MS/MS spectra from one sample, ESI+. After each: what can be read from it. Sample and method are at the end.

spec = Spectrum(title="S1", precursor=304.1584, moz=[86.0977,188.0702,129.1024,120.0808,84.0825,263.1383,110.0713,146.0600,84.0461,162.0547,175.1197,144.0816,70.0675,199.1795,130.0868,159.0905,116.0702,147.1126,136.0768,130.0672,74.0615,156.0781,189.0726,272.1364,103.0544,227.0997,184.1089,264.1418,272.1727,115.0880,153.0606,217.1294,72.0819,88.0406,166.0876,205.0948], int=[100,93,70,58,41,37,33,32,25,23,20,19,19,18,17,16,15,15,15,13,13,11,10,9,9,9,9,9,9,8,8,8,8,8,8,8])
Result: Fragments with one fitting formula: 147.1126 C6H15N2O2+, 116.0702 C5H10NO2+, 110.0713 C5H8N3+, 103.0544 C8H7+. Often a marker: 110.0713 (histidine immonium); isomers are possible. RT 3.1 min.

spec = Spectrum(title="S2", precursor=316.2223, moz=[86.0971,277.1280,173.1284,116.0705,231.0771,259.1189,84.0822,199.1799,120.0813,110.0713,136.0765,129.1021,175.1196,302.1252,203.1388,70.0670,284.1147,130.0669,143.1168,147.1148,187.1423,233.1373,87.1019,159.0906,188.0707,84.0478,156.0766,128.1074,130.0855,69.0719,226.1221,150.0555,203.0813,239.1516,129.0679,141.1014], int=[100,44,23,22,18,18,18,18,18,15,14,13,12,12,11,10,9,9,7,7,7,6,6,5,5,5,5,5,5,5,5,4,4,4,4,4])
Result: Ion C15H30N3O4+, likely [M+H]+ of C15H29N3O4; structure open. This scan alone may not settle the call. RT 3.1 min.
Peaks:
  86.0971 = C5H12N+
  110.0713 = C5H8N3+
  116.0705 = C5H10NO2+
  128.1074 = C7H14NO+
  129.1021 = C6H13N2O+
  130.0855 = C6H12NO2+
  136.0765 = C8H10NO+
  143.1168 = C7H15N2O+
  150.0555 = C8H8NO2+
  156.0766 = C6H10N3O2+
  159.0906 = C10H11N2+
  173.1284 = C8H17N2O2+
  199.1799 = C11H23N2O+
  203.1388 = C9H19N2O3+

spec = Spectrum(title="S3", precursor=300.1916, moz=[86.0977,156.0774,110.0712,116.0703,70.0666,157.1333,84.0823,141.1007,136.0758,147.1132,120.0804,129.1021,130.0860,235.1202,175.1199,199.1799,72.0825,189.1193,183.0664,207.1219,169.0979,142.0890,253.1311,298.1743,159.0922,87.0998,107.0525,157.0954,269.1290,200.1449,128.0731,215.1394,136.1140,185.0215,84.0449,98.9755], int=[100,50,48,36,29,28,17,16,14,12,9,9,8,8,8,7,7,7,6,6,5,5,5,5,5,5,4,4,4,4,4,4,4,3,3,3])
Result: Ion C14H26N3O4+, likely [M+H]+ of C14H25N3O4; structure open. RT 3.1 min.
Peaks:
  110.0712 = C5H8N3+
  116.0703 = C5H10NO2+
  129.1021 = C6H13N2O+
  130.0860 = C6H12NO2+
  136.0758 = C8H10NO+
  147.1132 = C6H15N2O2+
  156.0774 = C6H10N3O2+
  157.1333 = C8H17N2O+
  159.0922 = C10H11N2+
  169.0979 = C8H13N2O2+
  199.1799 = C11H23N2O+

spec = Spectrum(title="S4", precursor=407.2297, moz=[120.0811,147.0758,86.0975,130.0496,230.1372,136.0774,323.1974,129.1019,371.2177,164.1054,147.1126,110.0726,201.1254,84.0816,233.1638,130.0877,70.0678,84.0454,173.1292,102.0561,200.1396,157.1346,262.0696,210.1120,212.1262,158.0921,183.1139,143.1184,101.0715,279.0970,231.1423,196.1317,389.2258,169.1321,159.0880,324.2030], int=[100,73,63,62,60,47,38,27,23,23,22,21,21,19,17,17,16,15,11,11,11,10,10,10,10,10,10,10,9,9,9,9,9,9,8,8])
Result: Tentatively Phe-Leu-Gln, CC(C)CC(NC(=O)C(N)Cc1ccccc1)C(=O)NC(CCC(N)=O)C(=O)O or a related isomer (C20H30N4O5, [M+H]+). RT 3.1 min.
Peaks:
  84.0816 = C5H10N+
  101.0715 = C4H9N2O+
  129.1019 = C6H13N2O+
  130.0496 = C5H8NO3+
  143.1184 = C7H15N2O+
  147.0758 = C5H11N2O3+
  147.1126 = C6H15N2O2+
  158.0921 = C6H12N3O2+
  159.0880 = C5H11N4O2+
  164.1054 = C8H12N4+•
  173.1292 = C8H17N2O2+
  200.1396 = C9H18N3O2+
  201.1254 = C12H15N3+•
  210.1120 = C11H16NO3+
  212.1262 = C9H16N4O2+•
  233.1638 = C14H21N2O+
  279.0970 = C13H15N2O5+
  323.1974 = C17H27N2O4+ loss of C3H4N2O
Ranked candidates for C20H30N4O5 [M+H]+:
  10% Phe-Leu-Gln, CC(C)CC(NC(=O)C(N)Cc1ccccc1)C(=O)NC(CCC(N)=O)C(=O)O
  90% none of these

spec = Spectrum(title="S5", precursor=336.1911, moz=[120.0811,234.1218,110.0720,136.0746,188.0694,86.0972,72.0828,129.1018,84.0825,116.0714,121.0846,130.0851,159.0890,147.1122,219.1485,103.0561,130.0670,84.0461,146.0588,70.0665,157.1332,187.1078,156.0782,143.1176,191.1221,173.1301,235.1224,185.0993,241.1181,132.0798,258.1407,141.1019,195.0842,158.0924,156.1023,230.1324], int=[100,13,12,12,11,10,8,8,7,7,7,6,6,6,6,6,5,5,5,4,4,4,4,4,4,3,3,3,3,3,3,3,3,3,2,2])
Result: Tentatively H-Leu-Tyr-OH, CC(C)CC(N)C(=O)NC(Cc1ccc(O)cc1)C(=O)O or a related isomer (C15H22N2O4, [M+CH3CN+H]+). This ion alone may not settle the call. RT 3.2 min.
Peaks:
  86.0972 = C5H12N+
  110.0720 = C5H8N3+
  116.0714 = C5H10NO2+
  129.1018 = C6H13N2O+
  130.0851 = C6H12NO2+
  136.0746 = C8H10NO+
  147.1122 = C6H15N2O2+
  157.1332 = C8H17N2O+
  219.1485 = C13H19N2O+

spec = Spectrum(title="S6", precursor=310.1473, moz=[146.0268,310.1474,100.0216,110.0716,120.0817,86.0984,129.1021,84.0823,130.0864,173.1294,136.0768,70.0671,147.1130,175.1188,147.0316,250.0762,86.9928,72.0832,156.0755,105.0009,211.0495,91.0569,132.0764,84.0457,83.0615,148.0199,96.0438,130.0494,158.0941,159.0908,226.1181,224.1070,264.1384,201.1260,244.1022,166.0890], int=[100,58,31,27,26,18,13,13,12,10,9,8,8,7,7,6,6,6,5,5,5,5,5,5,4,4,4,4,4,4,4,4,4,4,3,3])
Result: Ion C16H24NO3S+, likely [M+H]+ of C16H23NO3S; structure open. This scan alone may not settle the call. RT 3.2 min.
Peaks:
  91.0569 = C4H11S+
  96.0438 = C5H6NO+
  100.0216 = C4H6NS+
  105.0009 = C3H5O2S+
  130.0494 = C5H8NO3+
  130.0864 = C6H12NO2+
  146.0268 = C5H8NO2S+
  310.1474 = C16H24NO3S+ (precursor)
Ranked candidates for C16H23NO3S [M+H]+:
  21% CCC(C)(C)c1ccc(OCC2NC(C(=O)O)CS2)cc1
  4% Cc1ccc(C(C)(C)C)c(OCC2NC(C(=O)O)CS2)c1
  75% none of these

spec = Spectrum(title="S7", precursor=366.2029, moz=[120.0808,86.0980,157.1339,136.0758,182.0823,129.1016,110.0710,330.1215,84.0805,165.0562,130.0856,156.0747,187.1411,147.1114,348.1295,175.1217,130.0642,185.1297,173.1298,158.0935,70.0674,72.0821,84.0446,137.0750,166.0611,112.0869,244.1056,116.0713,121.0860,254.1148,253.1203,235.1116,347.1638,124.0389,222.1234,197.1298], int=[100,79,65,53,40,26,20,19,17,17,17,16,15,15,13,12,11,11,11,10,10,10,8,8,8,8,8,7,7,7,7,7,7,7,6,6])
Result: Ion C18H28N3O5+, likely [M+H]+ of C18H27N3O5; structure open. Likely class: Polypeptides. This scan alone may not settle the call. RT 3.2 min.
Peaks:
  84.0446 = C4H6NO+
  84.0805 = C5H10N+
  110.0710 = C5H8N3+
  112.0869 = C5H10N3+
  116.0713 = C5H10NO2+
  124.0389 = C6H6NO2+
  129.1016 = C6H13N2O+
  130.0642 = C9H8N+
  130.0856 = C6H12NO2+
  136.0758 = C8H10NO+
  157.1339 = C8H17N2O+
  165.0562 = C12H7N+•
  222.1234 = C11H16N3O2+
  235.1116 = C17H15O+
Ranked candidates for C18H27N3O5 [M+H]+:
  14% Leu-Phe-Ser, CC(C)CC(N)C(=O)NC(Cc1ccccc1)C(=O)NC(CO)C(=O)O
  3% Leu-Ser-Phe, CC(C)CC(N)C(=O)NC(CO)C(=O)NC(Cc1ccccc1)C(=O)O
  83% none of these

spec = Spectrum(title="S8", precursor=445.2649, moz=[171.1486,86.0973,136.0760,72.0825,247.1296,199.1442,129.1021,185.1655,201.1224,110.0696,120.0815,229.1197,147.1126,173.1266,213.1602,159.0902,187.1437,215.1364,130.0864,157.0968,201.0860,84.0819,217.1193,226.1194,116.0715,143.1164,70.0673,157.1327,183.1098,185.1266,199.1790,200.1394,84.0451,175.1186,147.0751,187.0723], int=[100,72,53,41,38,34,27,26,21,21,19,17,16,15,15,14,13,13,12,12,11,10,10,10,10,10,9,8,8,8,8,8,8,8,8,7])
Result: Ion C20H37N4O7+, likely [M+H]+ of C20H36N4O7; structure open. This scan alone may not settle the call. RT 3.2 min.
Peaks:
  84.0451 = C4H6NO+
  129.1021 = C6H13N2O+
  130.0864 = C6H12NO2+
  136.0760 = C8H10NO+
  147.1126 = C6H15N2O2+
  157.0968 = C7H13N2O2+
  157.1327 = C8H17N2O+
  171.1486 = C9H19N2O+
  175.1186 = C6H15N4O2+
  185.1655 = C10H21N2O+
  187.1437 = C9H19N2O2+
  199.1442 = C10H19N2O2+
  200.1394 = C9H18N3O2+
  201.0860 = C8H13N2O4+
  201.1224 = C9H17N2O3+
  213.1602 = C11H21N2O2+
  247.1296 = C10H19N2O5+

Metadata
Species: Mus musculus
Mass spectrometer: maXis
Preparation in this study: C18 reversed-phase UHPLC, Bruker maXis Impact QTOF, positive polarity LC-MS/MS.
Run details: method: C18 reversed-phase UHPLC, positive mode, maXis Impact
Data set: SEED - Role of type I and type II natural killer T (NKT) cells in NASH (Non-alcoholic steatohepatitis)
